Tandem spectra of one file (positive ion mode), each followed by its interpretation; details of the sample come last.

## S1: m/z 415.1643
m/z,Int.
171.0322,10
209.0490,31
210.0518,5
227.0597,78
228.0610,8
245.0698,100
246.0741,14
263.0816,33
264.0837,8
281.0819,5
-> Candidate ion formulas, none certain: C17H27N4O6S+, score 0.10. Elutes at 269 s.

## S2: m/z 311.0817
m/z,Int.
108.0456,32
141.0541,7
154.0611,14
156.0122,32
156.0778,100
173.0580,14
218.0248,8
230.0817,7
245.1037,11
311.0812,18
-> Likely Sulfadimethoxine, COc1cc(NS(=O)(=O)c2ccc(N)cc2)nc(OC)n1 (C12H14N4O4S, [M+H]+). Likely class: Benzene and substituted derivatives. Confidence 0.78. Elutes at 293 s.
Possible structures for C12H14N4O4S [M+H]+ (probability): Sulfadimethoxine, COc1cc(NS(=O)(=O)c2ccc(N)cc2)nc(OC)n1: 0.78 | sulphamoprine, COc1cc(OC)nc(NS(=O)(=O)c2ccc(N)cc2)n1: 0.09 | Sulfadoxine, COc1ncnc(NS(=O)(=O)c2ccc(N)cc2)c1OC: 0.05 | none of these: 0.08
Annotated peaks: 108.0456 C6H6NO+ | 141.0541 C7H9O3+ | 154.0611 C6H8N3O2+ (*Nc1cc(OC)nc(OC)n1) | 156.0122 C6H6NO2S+ (*S(=O)(=O)c1ccc(N)cc1) | 156.0778 C6H10N3O2+ (*Nc1cc(OC)nc(OC)n1) | 245.1037 C12H13N4O2+ (H2O2S lost) | 311.0812 precursor

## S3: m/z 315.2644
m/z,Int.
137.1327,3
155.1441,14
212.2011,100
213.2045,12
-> Tentatively 2-[3-(decanoylamino)propyl-dimethylazaniumyl]acetate, CCCCCCCCCC(=O)NCCC[N+](C)(C)CC(=O)[O-] (C17H34N2O3, [M+H]+). Confidence 0.54. Elutes at 332 s.
Possible structures for C17H34N2O3 [M+H]+ (probability): 2-[3-(decanoylamino)propyl-dimethylazaniumyl]acetate, CCCCCCCCCC(=O)NCCC[N+](C)(C)CC(=O)[O-]: 0.54 | none of these: 0.46
Annotated peaks: 155.1441 C10H19O+ | 212.2011 C13H26NO+

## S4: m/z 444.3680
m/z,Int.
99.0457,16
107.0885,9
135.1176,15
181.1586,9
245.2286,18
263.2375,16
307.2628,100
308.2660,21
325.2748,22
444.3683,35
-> Low-mass fragments fit 135.1176 C10H15+, 99.0457 C5H7O2+. Elutes at 415 s.

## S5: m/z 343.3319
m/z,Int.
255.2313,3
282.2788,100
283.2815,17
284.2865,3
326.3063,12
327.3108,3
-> C20H43N2O2+; most likely C20H42N2O2 as [M+H]+. No structure assigned. Confidence 0.99. Elutes at 457 s.
Possible structures for C20H42N2O2 [M+H]+ (probability): N-[2-(2-hydroxyethylamino)ethyl]hexadecanamide, CCCCCCCCCCCCCCCC(=O)NCCNCCO: 0.30 | CCCCCCCCCCCCCCCC(=O)N(CCN)CCO (in silico): 0.09 | none of these: 0.61
Annotated peaks: 282.2788 C18H36NO+ (C2H7NO lost) | 326.3063 C20H40NO2+ (NH3 lost)

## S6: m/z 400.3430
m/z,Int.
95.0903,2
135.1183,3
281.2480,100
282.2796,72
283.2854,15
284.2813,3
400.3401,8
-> Composition C23H46NO4+; not identified further. A better scan would help confirm this. Confidence 0.96. Elutes at 460 s.
Annotated peaks: 281.2480 C18H33O2+ | 282.2796 C18H36NO+ | 400.3401 precursor

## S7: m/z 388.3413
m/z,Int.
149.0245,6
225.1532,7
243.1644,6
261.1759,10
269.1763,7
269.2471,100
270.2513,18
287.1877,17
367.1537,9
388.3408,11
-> Ion formula probably C22H46NO4+. A better scan would help confirm this. Confidence 0.72. Elutes at 466 s.
Annotated peaks: 269.2471 C17H33O2+ | 388.3408 precursor

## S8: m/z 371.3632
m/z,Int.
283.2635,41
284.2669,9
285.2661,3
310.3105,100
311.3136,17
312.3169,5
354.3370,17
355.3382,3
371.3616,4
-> C22H47N2O2+; most likely C22H46N2O2 as [M+H]+. No structure assigned. Confidence 0.99. Elutes at 502 s.
Possible structures for C22H46N2O2 [M+H]+ (probability): N-[2-(2-hydroxyethylamino)ethyl]octadecanamide, CCCCCCCCCCCCCCCCCC(=O)NCCNCCO: 0.30 | N-(2-aminoethyl)-N-(2-hydroxyethyl)octadecanamide, CCCCCCCCCCCCCCCCCC(=O)N(CCN)CCO: 0.03 | none of these: 0.67
Annotated peaks: 283.2635 C18H35O2+ (C4H12N2 lost) | 310.3105 C20H40NO+ (C2H7NO lost) | 354.3370 C22H44NO2+ (NH3 lost) | 371.3616 precursor

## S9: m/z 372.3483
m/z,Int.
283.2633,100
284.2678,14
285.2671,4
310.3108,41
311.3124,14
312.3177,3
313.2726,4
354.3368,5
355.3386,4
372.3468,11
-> C22H46NO3+; most likely C22H45NO3 as [M+H]+. No structure assigned. Confidence 0.82. Elutes at 503 s.
Possible structures for C22H46NO3 [M]+ (probability): 2-hexadecanoyloxyethyl-(2-hydroxyethyl)-dimethylazanium, CCCCCCCCCCCCCCCC(=O)OCC[N+](C)(C)CCO: 0.11 | none of these: 0.89
Annotated peaks: 283.2633 C18H35O2+ (C4H11NO lost) | 310.3108 C20H40NO+ (C2H6O2 lost) | 354.3368 C22H44NO2+ (H2O lost) | 372.3468 precursor

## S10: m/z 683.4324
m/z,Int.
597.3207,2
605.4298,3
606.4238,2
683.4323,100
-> Ion formula probably C37H63O11+. A better scan would help confirm this. Elutes at 505 s.

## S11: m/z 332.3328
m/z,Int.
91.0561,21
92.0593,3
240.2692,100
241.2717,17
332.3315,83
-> Tentatively dodecyl-[(4-ethylphenyl)methyl]-dimethylazanium, CCCCCCCCCCCC[N+](C)(C)Cc1ccc(CC)cc1 or a related isomer (C23H42N, [M]+). A better scan would help confirm this. Confidence 0.54. Elutes at 506 s.
Possible structures for C23H42N [M]+ (probability): dodecyl-[(4-ethylphenyl)methyl]-dimethylazanium, CCCCCCCCCCCC[N+](C)(C)Cc1ccc(CC)cc1: 0.54 | none of these: 0.46
Annotated peaks: 240.2692 C16H34N+ (C7H8 lost) | 332.3315 precursor

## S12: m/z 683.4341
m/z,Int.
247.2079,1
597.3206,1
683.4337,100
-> Likely Dereplicator Identification - 26-deoxylaidlomycin, CCC(=O)OC(C(C)C(=O)O)C(C)C1OC2(CCC(C)(C3CCC(C)(C4OC(C5OC(C)(O)C(C)CC5C)CC4C)O3)O2)CC(O)C1C (C37H62O11, [M+H]+). A better scan would help confirm this. Confidence 0.74. Elutes at 508 s.
Possible structures for C37H62O11 [M+H]+ (probability): Dereplicator Identification - 26-deoxylaidlomycin, CCC(=O)OC(C(C)C(=O)O)C(C)C1OC2(CCC(C)(C3CCC(C)(C4OC(C5OC(C)(O)C(C)CC5C)CC4C)O3)O2)CC(O)C1C: 0.74 | none of these: 0.26
Annotated peaks: 247.2079 C17H27O+ | 597.3206 C31H49O11+ (C6H14 lost) | 683.4337 precursor

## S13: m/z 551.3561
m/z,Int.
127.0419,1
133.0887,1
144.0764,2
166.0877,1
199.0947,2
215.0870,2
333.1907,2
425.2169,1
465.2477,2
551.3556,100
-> Ion formula probably C31H51O8+. A better scan would help confirm this. Confidence 0.79. Elutes at 509 s.
Annotated peaks: 199.0947 C10H15O4+ | 215.0870 C17H11+ | 333.1907 C16H29O7+ | 425.2169 C22H33O8+ | 465.2477 C25H37O8+ (C6H14 lost) | 551.3556 precursor

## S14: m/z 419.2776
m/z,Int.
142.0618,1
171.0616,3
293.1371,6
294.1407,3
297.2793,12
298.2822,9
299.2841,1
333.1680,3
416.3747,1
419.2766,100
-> Ion formula probably C23H40NaO5+. This ion alone may not settle the call. Confidence 0.73. Elutes at 514 s.
Annotated peaks: 171.0616 C6H12NaO4+ | 293.1371 C14H22NaO5+ | 297.2793 C19H37O2+ | 333.1680 C17H26NaO5+ (C6H14 lost) | 419.2766 precursor

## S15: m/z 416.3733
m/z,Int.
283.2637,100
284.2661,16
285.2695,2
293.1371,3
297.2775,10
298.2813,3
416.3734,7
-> Ion formula probably C24H50NO4+. Confidence 0.71. Elutes at 521 s.
Annotated peaks: 283.2637 C18H35O2+ | 297.2775 C19H37O2+ | 416.3734 precursor

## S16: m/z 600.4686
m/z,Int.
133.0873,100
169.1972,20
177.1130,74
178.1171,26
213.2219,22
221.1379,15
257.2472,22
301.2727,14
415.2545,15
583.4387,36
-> Tentatively Polidocanol, CCCCCCCCCCCCOCCOCCOCCOCCOCCOCCOCCOCCOCCO or a related isomer (C30H62O10, [M+NH4]+). Likely class: Organooxygen compounds. Confidence 0.58. Elutes at 523 s.
Possible structures for C30H62O10 [M+NH4]+ (probability): Polidocanol, CCCCCCCCCCCCOCCOCCOCCOCCOCCOCCOCCOCCOCCO: 0.58 | none of these: 0.42
Annotated peaks: 213.2219 C14H29O+ | 221.1379 C10H21O5+ | 257.2472 C16H33O2+ | 301.2727 C18H37O3+ | 415.2545 C18H39O10+ | 583.4387 C30H63O10+ (NH3 lost)

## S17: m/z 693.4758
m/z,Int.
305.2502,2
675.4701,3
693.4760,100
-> Tentatively CCCCCCCCCCCCOCCOCCOCCOCCOCCOCCOCCOCCOCCOCCOCCO or a related isomer (C34H70O12, [M+Na]+). Likely class: Organooxygen compounds. This ion alone may not settle the call. Confidence 0.59. Elutes at 523 s.
Annotated peaks: 305.2502 C20H33O2+ | 675.4701 C34H68NaO11+ (H2O lost) | 693.4760 precursor

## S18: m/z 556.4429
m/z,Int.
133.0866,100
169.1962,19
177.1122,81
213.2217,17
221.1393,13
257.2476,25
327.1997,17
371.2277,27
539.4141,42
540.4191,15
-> Tentatively Octaethylene glycol monododecyl ether, CCCCCCCCCCCCOCCOCCOCCOCCOCCOCCOCCOCCO or a related isomer (C28H58O9, [M+NH4]+). Likely class: Organooxygen compounds. Confidence 0.60. Elutes at 525 s.
Possible structures for C28H58O9 [M+NH4]+ (probability): Octaethylene glycol monododecyl ether, CCCCCCCCCCCCOCCOCCOCCOCCOCCOCCOCCOCCO: 0.60 | none of these: 0.40
Annotated peaks: 169.1962 C12H25+ | 213.2217 C14H29O+ | 221.1393 C10H21O5+ | 257.2476 C16H33O2+ | 327.1997 C14H31O8+ | 371.2277 C16H35O9+ | 539.4141 C28H59O9+ (NH3 lost)

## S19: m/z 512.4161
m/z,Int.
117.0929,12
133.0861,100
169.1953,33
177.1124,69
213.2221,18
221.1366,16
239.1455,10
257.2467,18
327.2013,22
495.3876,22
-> Tentatively Dodecylheptaglycol, CCCCCCCCCCCCOCCOCCOCCOCCOCCOCCOCCO or a related isomer (C26H54O8, [M+NH4]+). Likely class: Organooxygen compounds. Confidence 0.64. Elutes at 526 s.
Possible structures for C26H54O8 [M+NH4]+ (probability): Dodecylheptaglycol, CCCCCCCCCCCCOCCOCCOCCOCCOCCOCCOCCO: 0.64 | none of these: 0.36
Annotated peaks: 169.1953 C12H25+ | 213.2221 C14H29O+ | 221.1366 C10H21O5+ | 257.2467 C16H33O2+ | 327.2013 C14H31O8+ | 495.3876 C26H55O8+ (NH3 lost)

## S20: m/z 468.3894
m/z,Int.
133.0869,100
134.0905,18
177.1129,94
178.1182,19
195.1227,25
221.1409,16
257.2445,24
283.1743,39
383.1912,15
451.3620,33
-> Tentatively Hexaethylene glycol monododecyl ether, CCCCCCCCCCCCOCCOCCOCCOCCOCCOCCO or a related isomer (C24H50O7, [M+NH4]+). Likely class: Organooxygen compounds. Confidence 0.53. Elutes at 528 s.
Possible structures for C24H50O7 [M+NH4]+ (probability): Hexaethylene glycol monododecyl ether, CCCCCCCCCCCCOCCOCCOCCOCCOCCOCCO: 0.53 | none of these: 0.47
Annotated peaks: 195.1227 C8H19O5+ | 257.2445 C16H33O2+ | 283.1743 C12H27O7+ | 451.3620 C24H51O7+ (NH3 lost)

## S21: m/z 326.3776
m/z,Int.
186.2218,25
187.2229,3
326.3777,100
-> [M]+ of C22H48N: Didecyl-dimethylammonium, CCCCCCCCCC[N+](C)(C)CCCCCCCCCC, or an isomer much like it. Likely class: Organonitrogen compounds. Confidence 0.96. Elutes at 531 s.
Possible structures for C22H48N [M]+ (probability): Didecyl-dimethylammonium, CCCCCCCCCC[N+](C)(C)CCCCCCCCCC: 0.96 | none of these: 0.04
Annotated peaks: 186.2218 C12H28N+ | 326.3777 precursor

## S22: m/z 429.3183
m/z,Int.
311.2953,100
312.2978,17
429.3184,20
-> Tentatively Laureth-5, CCCCCCCCCCCCOCCOCCOCCOCCOCCO or a related isomer (C22H46O6, [M+Na]+). Likely class: Organooxygen compounds. This ion alone may not settle the call. Confidence 0.56. Elutes at 535 s.
Annotated peaks: 311.2953 C20H39O2+ | 429.3184 precursor

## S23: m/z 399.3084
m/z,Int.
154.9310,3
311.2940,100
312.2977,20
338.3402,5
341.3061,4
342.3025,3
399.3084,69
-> Tentatively 2-[2-[2-(2-tridecan-7-yloxyethoxy)ethoxy]ethoxy]ethanol, CCCCCCC(CCCCCC)OCCOCCOCCOCCO or a related isomer (C21H44O5, [M+Na]+). Likely class: Organooxygen compounds. This ion alone may not settle the call. Confidence 0.52. Elutes at 550 s.
Annotated peaks: 311.2940 C20H39O2+ (CH5NaO3 lost) | 341.3061 C21H41O3+ (H3NaO2 lost) | 399.3084 precursor

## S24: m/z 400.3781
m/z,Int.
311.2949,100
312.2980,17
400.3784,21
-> Tentatively 2-hydroxyethyl-dimethyl-(2-octadecanoyloxyethyl)azanium, CCCCCCCCCCCCCCCCCC(=O)OCC[N+](C)(C)CCO or a related isomer (C24H50NO3, [M]+). Confidence 0.59. Elutes at 553 s.
Possible structures for C24H50NO3 [M]+ (probability): 2-hydroxyethyl-dimethyl-(2-octadecanoyloxyethyl)azanium, CCCCCCCCCCCCCCCCCC(=O)OCC[N+](C)(C)CCO: 0.59 | none of these: 0.41
Annotated peaks: 311.2949 C20H39O2+ (C4H11NO lost) | 400.3784 precursor

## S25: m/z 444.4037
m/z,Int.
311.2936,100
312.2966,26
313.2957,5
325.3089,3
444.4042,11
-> Ion formula probably C26H54NO4+. Confidence 0.68. Elutes at 566 s.
Possible structures for C26H54NO4 [M]+ (probability): CCCCCCCCCCCCCCCCCC(=O)OCC[N+](C)(C)CCOCCO (in silico): 0.11 | none of these: 0.89
Annotated peaks: 311.2936 C20H39O2+ | 444.4042 precursor

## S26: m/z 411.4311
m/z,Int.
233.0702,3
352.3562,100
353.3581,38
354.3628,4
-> C26H55N2O+; most likely C26H55N2O as [M]+. No structure assigned. Likely class: Fatty Acyls. Confidence 0.86. Elutes at 569 s.
Possible structures for C26H55N2O [M]+ (probability): 3-(icosanoylamino)propyl-trimethylazanium, CCCCCCCCCCCCCCCCCCCC(=O)NCCC[N+](C)(C)C: 0.46 | none of these: 0.54
Annotated peaks: 352.3562 C23H46NO+ (C3H9N lost)

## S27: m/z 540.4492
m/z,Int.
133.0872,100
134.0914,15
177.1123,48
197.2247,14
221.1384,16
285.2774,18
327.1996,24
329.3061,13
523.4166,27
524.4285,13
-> C28H62NO8+; most likely C28H58O8 as [M+NH4]+. No structure assigned. Likely class: Organooxygen compounds. A better scan would help confirm this. Confidence 0.81. Elutes at 582 s.
Possible structures for C28H58O8 [M+NH4]+ (probability): CCCCCCCCCCCCCCOCCOCCOCCOCCOCCOCCOCCO: 0.36 | none of these: 0.64
Annotated peaks: 197.2247 C14H29+ | 285.2774 C18H37O2+ | 327.1996 C14H31O8+ | 523.4166 C28H59O8+ (NH3 lost)

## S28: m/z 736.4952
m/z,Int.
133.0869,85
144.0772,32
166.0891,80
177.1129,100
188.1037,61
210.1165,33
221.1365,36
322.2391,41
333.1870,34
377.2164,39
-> Candidate ion formulas, none certain: C41H71NO8P+, score 0.08. Elutes at 593 s.

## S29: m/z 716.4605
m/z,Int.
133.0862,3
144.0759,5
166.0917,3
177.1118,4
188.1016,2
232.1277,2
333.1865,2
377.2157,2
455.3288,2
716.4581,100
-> Ion formula probably C34H70NO12S+. A better scan would help confirm this. Confidence 0.78. Elutes at 596 s.

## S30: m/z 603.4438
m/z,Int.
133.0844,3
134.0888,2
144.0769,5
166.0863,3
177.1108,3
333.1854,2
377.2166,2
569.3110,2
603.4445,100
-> C31H64NaO9+; most likely C31H64O9 as [M+Na]+. No structure assigned. Confidence 0.77. Elutes at 607 s.
Possible structures for C31H64O9 [M+Na]+ (probability): CCCCCCCCCCCCCCCOCCOCCOCCOCCOCCOCCOCCOCCO: 0.28 | CCCCCCCCCCCCCOCCOCCOCCOCCOCCOCCOCCOCCOCC: 0.16 | CCCCCCCCCCCCOCC(C)OCC(C)OCC(C)OCCOCCOCCOCCOCCO: 0.04 | none of these: 0.52
Annotated peaks: 333.1854 C14H30NaO7+ | 377.2166 C16H34NaO8+ | 603.4445 precursor

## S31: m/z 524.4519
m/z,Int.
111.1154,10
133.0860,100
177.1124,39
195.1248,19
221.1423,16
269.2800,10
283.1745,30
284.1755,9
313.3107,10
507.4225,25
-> Tentatively CCCCCCCCCCCCCCCCOCCOCCOCCOCCOCCOCCO or a related isomer (C28H58O7, [M+NH4]+). Likely class: Organooxygen compounds. Confidence 0.52. Elutes at 637 s.
Possible structures for C28H58O7 [M+NH4]+ (probability): CCCCCCCCCCCCCCCCOCCOCCOCCOCCOCCOCCO: 0.41 | none of these: 0.59
Annotated peaks: 111.1154 C8H15+ | 283.1745 C12H27O7+ | 507.4225 C28H59O7+ (NH3 lost)

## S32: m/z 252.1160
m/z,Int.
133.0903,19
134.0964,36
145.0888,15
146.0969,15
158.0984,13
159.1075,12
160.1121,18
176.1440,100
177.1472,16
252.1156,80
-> Candidate ion formulas, none certain: C12H18N3OS+, score 0.33. Elutes at 854 s.

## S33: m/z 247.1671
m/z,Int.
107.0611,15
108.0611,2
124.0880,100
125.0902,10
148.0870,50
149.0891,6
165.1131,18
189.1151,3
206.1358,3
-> Ion formula probably C12H19N6+. Confidence 0.74. Elutes at 855 s.
Annotated peaks: 107.0611 C6H7N2+ | 124.0880 C6H10N3+ | 148.0870 C8H10N3+ (C4H9N3 lost) | 165.1131 C8H13N4+ (C4H6N2 lost)

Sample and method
Organism listed for the study: Homo sapiens
MS platform: maXis
Run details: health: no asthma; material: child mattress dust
Dataset: Mattress Dust
